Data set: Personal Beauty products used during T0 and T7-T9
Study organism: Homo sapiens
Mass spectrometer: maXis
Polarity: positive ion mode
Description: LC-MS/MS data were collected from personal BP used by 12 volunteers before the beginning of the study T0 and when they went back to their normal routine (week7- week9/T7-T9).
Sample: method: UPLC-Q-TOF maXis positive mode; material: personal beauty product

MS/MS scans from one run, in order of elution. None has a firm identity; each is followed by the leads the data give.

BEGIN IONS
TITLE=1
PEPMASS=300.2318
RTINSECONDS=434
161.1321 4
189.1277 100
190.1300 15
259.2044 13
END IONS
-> Tentative composition C20H30NO+. Confidence 0.61.
Peak assignments: 259.2044 C18H27O+ | 189.1277 C13H17O+

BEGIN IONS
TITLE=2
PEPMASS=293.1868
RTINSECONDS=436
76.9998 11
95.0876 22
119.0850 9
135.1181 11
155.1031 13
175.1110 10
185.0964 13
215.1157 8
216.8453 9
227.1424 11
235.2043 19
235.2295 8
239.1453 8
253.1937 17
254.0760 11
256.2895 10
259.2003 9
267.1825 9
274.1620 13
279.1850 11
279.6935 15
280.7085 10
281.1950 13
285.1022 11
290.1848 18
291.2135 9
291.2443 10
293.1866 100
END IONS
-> The ion is C19H26NaO+. This ion alone may not settle the call.

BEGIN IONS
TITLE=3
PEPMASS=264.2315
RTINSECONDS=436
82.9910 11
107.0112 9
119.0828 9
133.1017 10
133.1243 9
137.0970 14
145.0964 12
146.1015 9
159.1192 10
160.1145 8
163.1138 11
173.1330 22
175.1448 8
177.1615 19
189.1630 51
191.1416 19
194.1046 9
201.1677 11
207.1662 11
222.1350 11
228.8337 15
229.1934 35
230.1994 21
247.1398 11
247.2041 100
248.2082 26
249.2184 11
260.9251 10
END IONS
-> Tentative composition C17H30NO+. Confidence 0.57.
Peak assignments: 247.2041 C17H27O+ | 229.1934 C17H25+ | 191.1416 C13H19O+ | 189.1630 C14H21+ | 137.0970 C9H13O+ | 133.1017 C10H13+

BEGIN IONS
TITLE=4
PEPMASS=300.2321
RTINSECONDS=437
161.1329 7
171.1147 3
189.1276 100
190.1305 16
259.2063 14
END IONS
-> Tentative composition C20H30NO+. Confidence 0.61.
Peak assignments: 259.2063 C18H27O+ | 189.1276 C13H17O+ | 161.1329 C12H17+

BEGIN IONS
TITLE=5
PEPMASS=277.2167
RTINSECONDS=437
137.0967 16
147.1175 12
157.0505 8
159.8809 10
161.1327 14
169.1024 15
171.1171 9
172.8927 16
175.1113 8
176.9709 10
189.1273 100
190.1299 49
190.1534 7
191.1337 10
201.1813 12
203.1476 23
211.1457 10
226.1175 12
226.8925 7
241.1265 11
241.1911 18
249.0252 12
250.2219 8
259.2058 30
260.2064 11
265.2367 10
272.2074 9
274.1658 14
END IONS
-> C18H29O2+; most likely C18H28O2 as [M+H]+. No structure assigned. Much of the strong signal is not assigned to this ion.

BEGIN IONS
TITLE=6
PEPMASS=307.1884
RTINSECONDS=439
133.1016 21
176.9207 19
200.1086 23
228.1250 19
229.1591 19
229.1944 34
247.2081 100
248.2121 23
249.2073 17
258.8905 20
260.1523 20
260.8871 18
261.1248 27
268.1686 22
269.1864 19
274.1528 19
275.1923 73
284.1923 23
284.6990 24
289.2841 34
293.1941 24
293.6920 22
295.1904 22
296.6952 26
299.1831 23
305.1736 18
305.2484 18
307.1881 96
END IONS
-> Tentative composition C18H27O4+. This scan alone may not settle the call. Much of the strong signal is not assigned to this ion.

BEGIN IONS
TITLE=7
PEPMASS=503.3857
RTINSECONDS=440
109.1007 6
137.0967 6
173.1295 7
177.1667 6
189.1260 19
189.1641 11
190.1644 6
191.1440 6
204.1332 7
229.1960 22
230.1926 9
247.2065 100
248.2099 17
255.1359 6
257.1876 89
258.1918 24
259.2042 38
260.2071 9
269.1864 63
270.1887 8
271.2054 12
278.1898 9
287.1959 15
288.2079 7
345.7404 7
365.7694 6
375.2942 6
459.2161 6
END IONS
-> Ranked ion formulas (unconfirmed): C30H51N2O4+ (score 0.32, explains 87%).

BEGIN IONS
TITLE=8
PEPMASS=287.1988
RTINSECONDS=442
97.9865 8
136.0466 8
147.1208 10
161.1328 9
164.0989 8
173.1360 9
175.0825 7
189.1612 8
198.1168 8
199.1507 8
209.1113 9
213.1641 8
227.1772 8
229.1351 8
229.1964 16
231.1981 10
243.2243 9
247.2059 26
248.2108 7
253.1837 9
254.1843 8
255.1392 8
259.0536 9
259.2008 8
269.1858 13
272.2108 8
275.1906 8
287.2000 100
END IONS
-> Tentative composition C19H27O2+. This spectrum alone may not be enough to confirm it.

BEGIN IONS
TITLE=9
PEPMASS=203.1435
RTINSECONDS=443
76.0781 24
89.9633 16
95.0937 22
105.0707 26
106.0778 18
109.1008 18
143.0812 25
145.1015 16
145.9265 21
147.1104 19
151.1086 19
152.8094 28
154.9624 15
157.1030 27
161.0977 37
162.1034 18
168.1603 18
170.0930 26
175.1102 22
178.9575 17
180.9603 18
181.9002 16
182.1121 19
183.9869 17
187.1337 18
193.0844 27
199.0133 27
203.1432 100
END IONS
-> Tentative composition C14H19O+. Much of the strong signal is not assigned to this ion.

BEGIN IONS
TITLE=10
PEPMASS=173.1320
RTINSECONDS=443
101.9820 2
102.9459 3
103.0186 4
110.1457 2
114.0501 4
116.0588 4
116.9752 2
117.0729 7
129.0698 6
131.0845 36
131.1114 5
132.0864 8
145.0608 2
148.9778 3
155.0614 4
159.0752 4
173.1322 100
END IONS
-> Tentative composition C13H17+. This scan alone may not settle the call. Confidence 0.84.
Peak assignments: 173.1322 precursor | 131.0845 C10H11+ | 129.0698 C10H9+

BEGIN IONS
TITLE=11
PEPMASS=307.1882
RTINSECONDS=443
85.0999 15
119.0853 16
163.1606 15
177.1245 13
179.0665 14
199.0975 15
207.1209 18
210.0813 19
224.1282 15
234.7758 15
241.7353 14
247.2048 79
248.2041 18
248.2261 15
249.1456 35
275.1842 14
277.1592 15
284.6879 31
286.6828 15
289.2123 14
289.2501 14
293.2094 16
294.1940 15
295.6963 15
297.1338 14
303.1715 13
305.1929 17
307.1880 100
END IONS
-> By mass alone: 119.0853 C9H11+, 85.0999 C6H13+.

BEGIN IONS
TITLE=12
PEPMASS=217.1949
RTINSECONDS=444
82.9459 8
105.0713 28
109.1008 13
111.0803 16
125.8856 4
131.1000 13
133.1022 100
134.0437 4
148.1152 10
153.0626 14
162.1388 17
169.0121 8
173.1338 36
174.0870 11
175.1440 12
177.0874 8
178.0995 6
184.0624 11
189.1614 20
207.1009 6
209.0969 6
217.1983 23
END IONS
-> Tentative composition C16H25+. Confidence 0.55.
Peak assignments: 173.1338 C13H17+ | 133.1022 C10H13+ | 109.1008 C8H13+

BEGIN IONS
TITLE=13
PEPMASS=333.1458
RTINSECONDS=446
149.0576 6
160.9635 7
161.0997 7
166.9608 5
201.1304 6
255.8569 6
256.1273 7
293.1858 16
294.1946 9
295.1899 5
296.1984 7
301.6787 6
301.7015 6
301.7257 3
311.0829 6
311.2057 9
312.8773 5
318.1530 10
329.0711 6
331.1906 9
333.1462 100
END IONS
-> The ion is C20H22NaO3+. This ion alone may not settle the call.

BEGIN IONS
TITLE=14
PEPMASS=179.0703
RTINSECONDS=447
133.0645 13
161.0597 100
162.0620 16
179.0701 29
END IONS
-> Tentatively 4-Methoxycinnamic acid, COc1ccc(C=CC(=O)O)cc1 (C10H10O3, [M+H]+). Confidence 0.68.
Chance of each structure for C10H10O3 [M+H]+: 4-Methoxycinnamic acid, COc1ccc(C=CC(=O)O)cc1 (0.68) | none of these (0.32)
Peak assignments: 179.0701 precursor | 161.0597 C10H9O2+ | 133.0645 C9H9O+

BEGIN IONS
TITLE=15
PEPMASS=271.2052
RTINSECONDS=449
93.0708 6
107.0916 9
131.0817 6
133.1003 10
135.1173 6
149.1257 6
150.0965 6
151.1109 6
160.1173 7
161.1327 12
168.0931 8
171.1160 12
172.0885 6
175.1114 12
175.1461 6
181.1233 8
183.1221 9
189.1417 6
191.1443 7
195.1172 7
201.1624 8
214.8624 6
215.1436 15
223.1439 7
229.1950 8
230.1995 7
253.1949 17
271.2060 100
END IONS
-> Tentative composition C19H27O+.
